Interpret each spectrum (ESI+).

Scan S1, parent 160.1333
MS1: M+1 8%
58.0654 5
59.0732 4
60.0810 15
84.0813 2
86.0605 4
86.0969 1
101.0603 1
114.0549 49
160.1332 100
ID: Ion formula probably C8H18NO2+. Retention time: 1.4 min. CE 30.

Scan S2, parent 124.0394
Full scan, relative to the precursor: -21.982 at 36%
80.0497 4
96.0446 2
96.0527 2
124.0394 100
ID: Ion C6H6NO2+, likely [M+H]+ of C6H5NO2; structure open. Confidence 0.85. Retention time: 1.5 min. CE 30.
Chance of each structure for C6H5NO2 [M+H]+: nicotinic acid, O=C(O)c1cccnc1 0.24 | Isonicotinic acid, O=C(O)c1ccncc1 0.24 | other 0.52
Peak assignments: 124.0394 precursor | 96.0446 C5H6NO+ (CO lost) | 80.0497 C5H6N+ (CO2 lost)

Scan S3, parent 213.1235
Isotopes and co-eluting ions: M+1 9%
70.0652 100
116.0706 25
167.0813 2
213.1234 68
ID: [M+H]+ of C10H16N2O3; probably Pro-Pro, O=C(O)C1CCCN1C(=O)C1CCCN1 or a near isomer. Likely class: Carboxylic acids and derivatives. Confidence 0.74. Retention time: 1.5 min. CE 30.
Chance of each structure for C10H16N2O3 [M+H]+: Pro-Pro, O=C(O)C1CCCN1C(=O)C1CCCN1 0.74 | other 0.26
Peak assignments: 213.1234 precursor | 116.0706 C5H10NO2+ (C5H7NO lost) | 70.0652 C4H8N+

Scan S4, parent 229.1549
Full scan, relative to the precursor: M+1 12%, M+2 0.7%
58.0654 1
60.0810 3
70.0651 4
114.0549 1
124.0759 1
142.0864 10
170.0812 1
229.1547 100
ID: [M]+ of C11H21N2O3, probably Tmap, CC(C(=O)N1CCCC1C(=O)[O-])[N+](C)(C)C. Confidence 0.71. Retention time: 1.6 min. CE 30.
Chance of each structure for C11H20N2O3 [M]+: Tmap, CC(C(=O)N1CCCC1C(=O)[O-])[N+](C)(C)C 0.71 | other 0.29
Peak assignments: 229.1547 precursor | 170.0812 C8H12NO3+ (C3H9N lost) | 142.0864 C7H12NO2+ (C4H9NO lost) | 124.0759 C7H10NO+ | 114.0549 C5H8NO2+ | 70.0651 C4H8N+ pyrrolinium (proline/pyrrolidine immonium) | 60.0810 C3H10N+ protonated trimethylamine | 58.0654 C3H8N+

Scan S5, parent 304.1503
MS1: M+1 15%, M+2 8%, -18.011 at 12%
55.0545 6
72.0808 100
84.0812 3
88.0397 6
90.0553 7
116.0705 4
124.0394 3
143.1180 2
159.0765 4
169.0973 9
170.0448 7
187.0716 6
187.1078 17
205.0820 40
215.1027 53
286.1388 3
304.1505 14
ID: Ion C12H22N3O6+, likely [M+H]+ of C12H21N3O6; structure open. Confidence 1.00. Retention time: 1.6 min. CE 30.
Chance of each structure for C12H21N3O6 [M+H]+: Val-Asp-Ala, CC(NC(=O)C(CC(=O)O)NC(=O)C(N)C(C)C)C(=O)O 0.30 | other 0.70
Peak assignments: 304.1505 precursor | 215.1027 C9H15N2O4+ (C3H7NO2 lost) | 205.0820 C7H13N2O5+ (C5H9NO lost) | 187.1078 C8H15N2O3+ | 187.0716 C7H11N2O4+ | 170.0448 C7H8NO4+ | 169.0973 C8H13N2O2+ | 116.0705 C5H10NO2+ | 90.0553 C3H8NO2+ | 88.0397 C3H6NO2+ | 72.0808 C4H10N+ | 55.0545 C4H7+

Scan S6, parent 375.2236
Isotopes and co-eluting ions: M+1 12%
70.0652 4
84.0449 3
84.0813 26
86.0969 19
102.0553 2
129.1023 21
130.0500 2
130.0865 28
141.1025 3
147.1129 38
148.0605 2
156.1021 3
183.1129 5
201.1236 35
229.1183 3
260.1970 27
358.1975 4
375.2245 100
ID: [M+H]+ of C16H30N4O6; a weak lead is aspartylisoleucyllysine, CCC(C)C(NC(=O)C(N)CC(=O)O)C(=O)NC(CCCCN)C(=O)O or something close to it. Likely class: Polypeptides. Confidence 0.52. Retention time: 1.7 min. CE 30.
Chance of each structure for C16H30N4O6 [M+H]+: aspartylisoleucyllysine, CCC(C)C(NC(=O)C(N)CC(=O)O)C(=O)NC(CCCCN)C(=O)O 0.06 | aspartylleucyllysine, CC(C)CC(NC(=O)C(N)CC(=O)O)C(=O)NC(CCCCN)C(=O)O 0.04 | other 0.90
Peak assignments: 375.2245 precursor | 358.1975 C16H28N3O6+ (NH3 lost) | 260.1970 C12H26N3O3+ | 229.1183 C10H17N2O4+ | 201.1236 C9H17N2O3+ | 183.1129 C9H15N2O2+ | 156.1021 C8H14NO2+ | 148.0605 C5H10NO4+ | 147.1129 C6H15N2O2+ | 141.1025 C7H13N2O+ | 130.0865 C6H12NO2+ | 130.0500 C5H8NO3+ | 129.1023 C6H13N2O+ | 102.0553 C4H8NO2+ | 86.0969 C5H12N+ | 84.0813 C5H10N+ | 84.0449 C4H6NO+ | 70.0652 C4H8N+

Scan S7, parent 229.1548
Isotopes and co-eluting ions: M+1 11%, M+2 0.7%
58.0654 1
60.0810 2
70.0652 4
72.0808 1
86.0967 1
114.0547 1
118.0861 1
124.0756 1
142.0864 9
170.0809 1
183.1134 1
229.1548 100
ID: [M]+ of C11H21N2O3; best candidate, uncertain: Tmap, CC(C(=O)N1CCCC1C(=O)[O-])[N+](C)(C)C. Confidence 0.70. Retention time: 1.7 min. CE 30.
Chance of each structure for C11H20N2O3 [M]+: Tmap, CC(C(=O)N1CCCC1C(=O)[O-])[N+](C)(C)C 0.70 | other 0.30
Peak assignments: 229.1548 precursor | 183.1134 C9H15N2O2+ (C2H6O lost) | 170.0809 C8H12NO3+ (C3H9N lost) | 142.0864 C7H12NO2+ (C4H9NO lost) | 124.0756 C7H10NO+ | 118.0861 C5H12NO2+ | 114.0547 C5H8NO2+ | 86.0967 C5H12N+ | 72.0808 C4H10N+ | 70.0652 C4H8N+ | 60.0810 C3H10N+ | 58.0654 C3H8N+

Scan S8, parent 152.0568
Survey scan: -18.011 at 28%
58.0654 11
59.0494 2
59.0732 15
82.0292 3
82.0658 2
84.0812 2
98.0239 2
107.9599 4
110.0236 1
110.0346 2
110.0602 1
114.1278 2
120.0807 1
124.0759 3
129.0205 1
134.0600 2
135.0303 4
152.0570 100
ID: Ion formula probably C5H6N5O+. Retention time: 1.7 min. CE 30.

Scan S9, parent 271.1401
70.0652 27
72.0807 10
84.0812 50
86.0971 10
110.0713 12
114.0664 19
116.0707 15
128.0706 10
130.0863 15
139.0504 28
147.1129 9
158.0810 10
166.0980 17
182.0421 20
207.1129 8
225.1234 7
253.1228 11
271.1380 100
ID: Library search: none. No formula scored well. By mass alone: 166.0980 C8H12N3O+, 158.0810 C7H12NO3+, 147.1129 C6H15N2O2+, 139.0504 C6H7N2O2+, 130.0863 C6H12NO2+, 128.0706 C6H10NO2+, 116.0707 C5H10NO2+, 114.0664 C4H8N3O+, 110.0713 C5H8N3+, 84.0812 C5H10N+, 72.0807 C4H10N+, 70.0652 C4H8N+. The spectrum may be mixed. Retention time: 1.7 min. CE 30.

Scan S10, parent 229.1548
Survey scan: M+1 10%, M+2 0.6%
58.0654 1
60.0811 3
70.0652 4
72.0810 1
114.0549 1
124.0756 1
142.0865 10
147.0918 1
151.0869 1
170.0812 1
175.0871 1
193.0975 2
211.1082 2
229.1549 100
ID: [M]+ of C11H21N2O3; best candidate, uncertain: Tmap, CC(C(=O)N1CCCC1C(=O)[O-])[N+](C)(C)C. Confidence 0.68. Retention time: 1.7 min. CE 30.
Chance of each structure for C11H20N2O3 [M]+: Tmap, CC(C(=O)N1CCCC1C(=O)[O-])[N+](C)(C)C 0.68 | other 0.32
Peak assignments: 229.1549 precursor | 170.0812 C8H12NO3+ (C3H9N lost) | 151.0869 C8H11N2O+ (C3H10O2 lost) | 147.0918 C9H11N2+ (C2H10O3 lost) | 142.0865 C7H12NO2+ (C4H9NO lost) | 124.0756 C7H10NO+ | 114.0549 C5H8NO2+ | 72.0810 C4H10N+ | 70.0652 C4H8N+ | 60.0811 C3H10N+ | 58.0654 C3H8N+

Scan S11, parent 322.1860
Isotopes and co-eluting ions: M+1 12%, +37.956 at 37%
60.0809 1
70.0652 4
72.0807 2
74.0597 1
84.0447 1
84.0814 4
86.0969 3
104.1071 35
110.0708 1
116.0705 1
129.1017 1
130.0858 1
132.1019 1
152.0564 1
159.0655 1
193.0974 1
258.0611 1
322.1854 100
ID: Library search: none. Tentative formulas, best first: C14H28NO7+, score 0.74. By mass alone: 104.1071 C5H14NO+, 86.0969 C5H12N+, 72.0807 C4H10N+, 70.0652 C4H8N+. Retention time: 1.8 min. CE 30.

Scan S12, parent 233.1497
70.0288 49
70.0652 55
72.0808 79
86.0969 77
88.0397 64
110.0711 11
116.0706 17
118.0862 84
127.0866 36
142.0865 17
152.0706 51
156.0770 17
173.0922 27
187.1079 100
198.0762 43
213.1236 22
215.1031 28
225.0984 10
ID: Ion C10H21N2O4+, likely [M+H]+ of C10H20N2O4; structure open. Confidence 0.86. The spectrum may be mixed. Retention time: 1.8 min. CE 30.
Peak assignments: 187.1079 C8H15N2O3+ (C2H6O lost) | 173.0922 C7H13N2O3+ (C3H8O lost) | 152.0706 C8H10NO2+ (C2H11NO2 lost) | 142.0865 C7H12NO2+ (C3H9NO2 lost) | 127.0866 C6H11N2O+ | 118.0862 C5H12NO2+ | 116.0706 C5H10NO2+ | 88.0397 C3H6NO2+ | 86.0969 C5H12N+ | 72.0808 C4H10N+ | 70.0652 C4H8N+ | 70.0288 C3H4NO+

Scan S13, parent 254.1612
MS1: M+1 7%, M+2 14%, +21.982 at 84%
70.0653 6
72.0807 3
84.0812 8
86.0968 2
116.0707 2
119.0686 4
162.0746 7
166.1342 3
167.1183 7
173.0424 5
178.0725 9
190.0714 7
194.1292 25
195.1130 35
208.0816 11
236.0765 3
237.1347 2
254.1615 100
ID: Ion formula probably C11H20N5O2+. Confidence 0.52. Retention time: 1.8 min. CE 30.
Peak assignments: 254.1615 precursor | 237.1347 C11H17N4O2+ (NH3 lost) | 195.1130 C10H15N2O2+ (CH5N3 lost) | 194.1292 C10H16N3O+ (CH4N2O lost) | 167.1183 C9H15N2O+ (C2H5N3O lost) | 166.1342 C9H16N3+ (C2H4N2O2 lost) | 116.0707 C5H10NO2+ | 86.0968 C5H12N+ | 84.0812 C5H10N+ | 72.0807 C4H10N+ | 70.0653 C4H8N+

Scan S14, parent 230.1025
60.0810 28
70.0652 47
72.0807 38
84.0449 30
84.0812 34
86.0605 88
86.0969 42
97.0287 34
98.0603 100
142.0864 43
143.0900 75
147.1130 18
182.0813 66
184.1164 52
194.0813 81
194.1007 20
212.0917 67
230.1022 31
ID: Ion formula probably C10H16NO5+. Confidence 0.74. The spectrum may be mixed. Retention time: 1.8 min. CE 30.
Peak assignments: 230.1022 precursor | 212.0917 C10H14NO4+ (H2O lost) | 194.0813 C10H12NO3+ (2 H2O lost) | 182.0813 C9H12NO3+ (CH4O2 lost) | 142.0864 C7H12NO2+ (C3H4O3 lost) | 98.0603 C5H8NO+ | 97.0287 C5H5O2+ | 86.0969 C5H12N+ | 86.0605 C4H8NO+ | 84.0812 C5H10N+ | 84.0449 C4H6NO+ | 72.0807 C4H10N+ | 70.0652 C4H8N+ | 60.0810 C3H10N+

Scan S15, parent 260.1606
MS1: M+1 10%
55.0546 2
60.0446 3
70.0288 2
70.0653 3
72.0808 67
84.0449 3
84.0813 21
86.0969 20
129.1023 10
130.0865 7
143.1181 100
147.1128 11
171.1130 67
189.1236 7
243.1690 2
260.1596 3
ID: [M+H]+ of C11H21N3O4; a weak lead is Val-Ala-Ala, CC(NC(=O)C(C)NC(=O)C(N)C(C)C)C(=O)O or something close to it. Likely class: Polypeptides. Confidence 0.69. Retention time: 1.8 min. CE 30.
Chance of each structure for C11H21N3O4 [M+H]+: Val-Ala-Ala, CC(NC(=O)C(C)NC(=O)C(N)C(C)C)C(=O)O 0.69 | other 0.31
Peak assignments: 260.1596 precursor | 189.1236 C8H17N2O3+ (C3H5NO lost) | 171.1130 C8H15N2O2+ (C3H7NO2 lost) | 147.1128 C6H15N2O2+ | 143.1181 C7H15N2O+ | 130.0865 C6H12NO2+ | 129.1023 C6H13N2O+ | 86.0969 C5H12N+ | 84.0813 C5H10N+ | 72.0808 C4H10N+

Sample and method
MS platform: Thermo Q Exactive Orbitrap
Run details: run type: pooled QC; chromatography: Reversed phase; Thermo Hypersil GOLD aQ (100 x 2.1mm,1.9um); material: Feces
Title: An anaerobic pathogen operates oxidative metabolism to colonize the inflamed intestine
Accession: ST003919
